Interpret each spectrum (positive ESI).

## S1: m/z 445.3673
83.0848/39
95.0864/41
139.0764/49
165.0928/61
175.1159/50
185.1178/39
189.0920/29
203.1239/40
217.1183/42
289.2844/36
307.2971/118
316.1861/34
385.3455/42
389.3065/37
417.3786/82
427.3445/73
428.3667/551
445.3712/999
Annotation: Tentative composition C29H49O3+. Estimated probability 0.76. tR 5.6 min.
Assigned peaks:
m/z 445.3712 precursor
m/z 428.3667 C29H48O2+•
m/z 389.3065 C25H41O3+ (C4H8 lost)
m/z 385.3455 C27H45O+ (C2H4O2 lost)
m/z 189.0920 C12H13O2+
m/z 185.1178 C10H17O3+
m/z 139.0764 C8H11O2+
m/z 95.0864 C7H11+
m/z 83.0848 C6H11+

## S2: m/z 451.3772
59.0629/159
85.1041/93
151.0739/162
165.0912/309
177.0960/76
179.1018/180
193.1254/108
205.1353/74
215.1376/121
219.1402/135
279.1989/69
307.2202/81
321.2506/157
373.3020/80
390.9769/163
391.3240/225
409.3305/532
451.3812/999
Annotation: Tentative composition C28H51O4+. tR 5.6 min.

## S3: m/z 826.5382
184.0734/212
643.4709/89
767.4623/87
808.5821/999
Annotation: The ion is C46H78NNaO8P+. A better scan would help confirm this. tR 5.7 min.

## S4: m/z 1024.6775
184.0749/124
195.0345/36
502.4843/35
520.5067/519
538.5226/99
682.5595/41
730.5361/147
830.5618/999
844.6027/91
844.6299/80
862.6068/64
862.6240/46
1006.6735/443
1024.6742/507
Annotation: Likely formula C52H97NO18 ([M+H]+, ion C52H98NO18+). Class: Sphingolipids. A better scan would help confirm this. Estimated probability 0.90. tR 5.7 min.
Assigned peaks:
m/z 1024.6742 precursor
m/z 1006.6735 C52H96NO17+ (H2O lost)
m/z 862.6240 C46H88NO13+ (C6H10O5 lost)
m/z 844.6299 C50H86NO9+ (C2H12O9 lost)
m/z 844.6027 C42H86NO15+ (C10H12O3 lost)
m/z 830.5618 C44H80NO13+ (C8H18O5 lost)
m/z 730.5361 C36H76NO13+
m/z 682.5595 C40H76NO7+
m/z 184.0749 C12H10NO+
Ranked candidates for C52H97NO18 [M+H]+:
CCCCCCCCCCCCCC=CC(O)C(COC1OC(CO)C(OC2OC(CO)C(OC3OC(CO)C(O)C(O)C3O)C(O)C2O)C(O)C1O)NC(=O)CCCCCCCCCCCCCCC: 0.10
CCCCCCCCCCCCCCCCCCCCCCCCCCCC=CC(O)C(COC1OC(CO)C(OC2OC(CO)C(OC3OC(CO)C(O)C(O)C3O)C(O)C2O)C(O)C1O)NC(C)=O: 0.07
iGb3Cer d18:0/16:1, CCCCCCC=CCCCCCCCC(=O)NC(COC1OC(CO)C(OC2OC(CO)C(O)C(OC3OC(CO)C(O)C(O)C3O)C2O)C(O)C1O)C(O)CCCCCCCCCCCCCCC: 0.04
CCCCCCCCCCCCCC=CC(O)C(COC1OC(COC2OC(COC3OC(CO)C(O)C(O)C3O)C(O)C(O)C2O)C(O)C(O)C1O)NC(=O)CCCCCCCCCCCCCCC: 0.03
other: 0.76

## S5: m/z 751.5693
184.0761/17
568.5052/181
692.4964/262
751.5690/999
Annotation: Likely formula C41H81N2O6P ([M+Na]+, ion C41H81N2NaO6P+). Class: Sphingolipids. Estimated probability 0.96. tR 6.2 min.
Assigned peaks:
m/z 751.5690 precursor
m/z 692.4964 C38H72NNaO6P+ (C3H9N lost)
m/z 184.0761 C12H10NO+

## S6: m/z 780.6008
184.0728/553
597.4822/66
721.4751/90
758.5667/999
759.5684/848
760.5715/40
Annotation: Tentative composition C42H84N3NaO6P+. This ion alone may not settle the call. tR 6.6 min.

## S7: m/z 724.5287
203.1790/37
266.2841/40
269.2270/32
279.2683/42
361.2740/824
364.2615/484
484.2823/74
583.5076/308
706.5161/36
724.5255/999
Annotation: Tentatively the lipid PE O-36:5 (C41H74NO7P, [M+H]+). Estimated probability 0.59. tR 6.7 min.
Assigned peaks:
m/z 724.5255 precursor
m/z 706.5161 C41H73NO6P+ (H2O lost)
m/z 583.5076 C39H67O3+ (C2H8NO4P lost)
m/z 484.2823 C25H43NO6P+
m/z 361.2740 C23H37O3+
m/z 279.2683 C19H35O+
m/z 266.2841 C18H36N+
m/z 203.1790 C15H23+

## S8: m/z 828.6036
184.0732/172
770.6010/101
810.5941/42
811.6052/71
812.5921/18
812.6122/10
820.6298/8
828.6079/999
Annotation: Tentatively the lipid PC 38:3;O (C46H86NO9P, [M+H]+). Estimated probability 0.64. tR 6.9 min.
Assigned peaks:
m/z 828.6079 precursor
m/z 812.5921 C46H85O9P+•
m/z 811.6052 C46H86NO8P+•
m/z 184.0732 C5H15NO4P+

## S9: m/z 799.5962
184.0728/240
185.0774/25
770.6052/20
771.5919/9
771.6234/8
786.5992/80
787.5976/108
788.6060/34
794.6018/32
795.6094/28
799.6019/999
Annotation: Tentative composition C44H84N2O8P+. Estimated probability 0.61. tR 7.0 min.
Assigned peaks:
m/z 799.6019 precursor
m/z 184.0728 C5H15NO4P+

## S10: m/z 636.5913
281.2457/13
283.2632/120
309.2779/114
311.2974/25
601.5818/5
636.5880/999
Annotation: Likely formula C40H78NO4 ([M]+, ion C40H78NO4+). Class: Fatty Acyls. Estimated probability 0.86. tR 7.2 min.
Assigned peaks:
m/z 636.5880 precursor
m/z 309.2779 C20H37O2+
m/z 283.2632 C18H35O2+
Ranked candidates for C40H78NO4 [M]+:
CCCCCCCCC=CCCCCCCCC(=O)OCC[N+](C)(C)CCOC(=O)CCCCCCCCCCCCCCC (in silico): 0.21
other: 0.79

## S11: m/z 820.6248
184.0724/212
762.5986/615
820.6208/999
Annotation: Tentative composition C48H87NO7P+. A better scan would help confirm this. tR 7.4 min.

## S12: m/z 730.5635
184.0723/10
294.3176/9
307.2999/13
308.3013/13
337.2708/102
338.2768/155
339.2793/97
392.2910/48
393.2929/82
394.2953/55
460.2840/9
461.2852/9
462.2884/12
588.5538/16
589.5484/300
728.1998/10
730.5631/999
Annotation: Probably PE O-36:3, C41H78NO7P, as [M+H]+. What was isolated is the M+2 isotope of that ion. Estimated probability 0.76. tR 7.4 min.

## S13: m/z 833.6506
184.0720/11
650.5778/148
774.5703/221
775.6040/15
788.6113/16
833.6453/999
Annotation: The ion is C47H91N2NaO6P+. tR 7.4 min.

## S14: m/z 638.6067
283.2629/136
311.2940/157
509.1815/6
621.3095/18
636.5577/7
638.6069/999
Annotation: Tentative composition C40H80NO4+. Estimated probability 0.62. tR 7.6 min.
Assigned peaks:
m/z 638.6069 precursor
m/z 311.2940 C20H39O2+
m/z 283.2629 C18H35O2+

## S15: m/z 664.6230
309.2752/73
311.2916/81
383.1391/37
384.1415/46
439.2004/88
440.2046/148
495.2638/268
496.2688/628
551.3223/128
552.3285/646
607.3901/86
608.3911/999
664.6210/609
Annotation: Tentative composition C42H82NO4+. tR 7.7 min.

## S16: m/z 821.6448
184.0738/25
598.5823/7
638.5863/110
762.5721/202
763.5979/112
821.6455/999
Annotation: Tentative composition C46H91N2NaO6P+. Class: Sphingolipids. Estimated probability 0.90. tR 7.8 min.
Assigned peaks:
m/z 821.6455 precursor
m/z 763.5979 C44H85NaO6P+ (C2H6N2 lost)

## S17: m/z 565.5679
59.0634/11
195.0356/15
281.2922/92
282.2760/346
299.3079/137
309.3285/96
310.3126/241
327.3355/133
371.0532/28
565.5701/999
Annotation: The ion is C36H73N2O2+. Class: Fatty Acyls. Estimated probability 1.00. tR 7.8 min.
Assigned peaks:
m/z 565.5701 precursor
m/z 327.3355 C20H43N2O+
m/z 310.3126 C20H40NO+
m/z 309.3285 C20H41N2+
m/z 299.3079 C18H39N2O+

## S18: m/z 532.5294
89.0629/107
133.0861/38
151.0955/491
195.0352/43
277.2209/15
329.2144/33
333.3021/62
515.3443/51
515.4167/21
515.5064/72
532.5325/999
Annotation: Likely formula C32H66O4 ([M+NH4]+, ion C32H70NO4+). Estimated probability 0.73. tR 7.8 min.
Assigned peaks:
m/z 532.5325 precursor
m/z 515.5064 C32H67O4+ (NH3 lost)
m/z 333.3021 C19H41O4+ (C13H29N lost)
m/z 151.0955 C6H15O4+
Ranked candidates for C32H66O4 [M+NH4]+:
2-[2-(2-hexacosoxyethoxy)ethoxy]ethanol, CCCCCCCCCCCCCCCCCCCCCCCCCCOCCOCCOCCO: 0.37
1-[2-[2-(2-tridecoxyethoxy)ethoxy]ethoxy]tridecane, CCCCCCCCCCCCCOCCOCCOCCOCCCCCCCCCCCCC: 0.12
other: 0.51

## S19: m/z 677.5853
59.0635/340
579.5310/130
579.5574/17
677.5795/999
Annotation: Tentative composition C41H77N2O5+. This ion alone may not settle the call. tR 7.9 min.

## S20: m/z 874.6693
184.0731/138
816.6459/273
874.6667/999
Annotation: Tentative composition C52H93NO7P+. Estimated probability 0.59. tR 8.0 min.
Assigned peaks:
m/z 874.6667 precursor
m/z 816.6459 C50H89O6P+•
m/z 184.0731 C5H15NO4P+

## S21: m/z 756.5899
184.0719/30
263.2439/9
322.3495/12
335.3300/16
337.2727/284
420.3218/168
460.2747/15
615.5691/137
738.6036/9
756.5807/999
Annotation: Losses from the precursor: C2H8NO4P to 615.5691. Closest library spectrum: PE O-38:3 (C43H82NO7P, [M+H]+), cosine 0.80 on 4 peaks; too weak to name it. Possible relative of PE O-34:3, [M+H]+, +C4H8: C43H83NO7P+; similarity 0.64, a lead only. tR 8.0 min.

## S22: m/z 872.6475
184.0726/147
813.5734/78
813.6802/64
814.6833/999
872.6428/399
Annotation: The ion is C50H92NNaO7P+. Much of the strong signal is not assigned to this ion. tR 8.0 min.

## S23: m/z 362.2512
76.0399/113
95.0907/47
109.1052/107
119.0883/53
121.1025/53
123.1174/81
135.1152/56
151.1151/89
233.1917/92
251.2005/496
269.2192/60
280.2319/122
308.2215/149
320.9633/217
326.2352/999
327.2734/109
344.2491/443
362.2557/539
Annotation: Likely formula C18H35NO6 ([M+H]+, ion C18H36NO6+). Class: Carboxylic acids and derivatives. A better scan would help confirm this. Estimated probability 0.90. tR 8.0 min.
Assigned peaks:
m/z 362.2557 precursor
m/z 326.2352 C18H32NO4+ (2 H2O lost)
m/z 308.2215 C18H30NO3+ (3 H2O lost)
m/z 251.2005 C16H27O2+ (C2H9NO4 lost)
m/z 233.1917 C16H25O+ (C2H11NO5 lost)
m/z 123.1174 C9H15+
m/z 76.0399 C2H6NO2+
Ranked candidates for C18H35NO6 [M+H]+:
O=C(O)CNC(=O)CCCCCCCC(O)C(O)CCCCCCO (in silico): 0.17
other: 0.83

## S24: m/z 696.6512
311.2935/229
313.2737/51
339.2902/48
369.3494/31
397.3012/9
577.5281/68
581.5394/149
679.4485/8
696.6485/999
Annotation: Tentative composition C43H86NO5+. Estimated probability 0.68. tR 8.0 min.
Assigned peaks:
m/z 696.6485 precursor
m/z 369.3494 C27H45+
m/z 339.2902 C21H39O3+
m/z 313.2737 C19H37O3+
m/z 311.2935 C20H39O2+
Ranked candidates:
2-hydroxyethyl-methyl-bis(2-octadecanoyloxyethyl)azanium, CCCCCCCCCCCCCCCCCC(=O)OCC[N+](C)(CCO)CCOC(=O)CCCCCCCCCCCCCCCCC as [M]+: 0.41
CCCCCCCCCCCCCCCCCC(=O)OCCN(CCCO)CCOC(=O)CCCCCCCCCCCCCCCCC as [M+H]+: 0.04
other: 0.55

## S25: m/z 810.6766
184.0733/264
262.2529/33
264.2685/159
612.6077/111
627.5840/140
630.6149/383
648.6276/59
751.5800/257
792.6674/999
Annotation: Tentatively the lipid HexCer 42:2;O2 (C48H91NO8, [M+H]+). Estimated probability 0.54. tR 8.0 min.
Assigned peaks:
m/z 792.6674 C48H90NO7+ (H2O lost)
m/z 648.6276 C42H82NO3+ (C6H10O5 lost)
m/z 630.6149 C42H80NO2+ (C6H12O6 lost)
m/z 612.6077 C42H78NO+ (C6H14O7 lost)
m/z 264.2685 C18H34N+
m/z 184.0733 C9H12O4+•

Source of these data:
Method: positive mode
Run type: pooled QC
Project: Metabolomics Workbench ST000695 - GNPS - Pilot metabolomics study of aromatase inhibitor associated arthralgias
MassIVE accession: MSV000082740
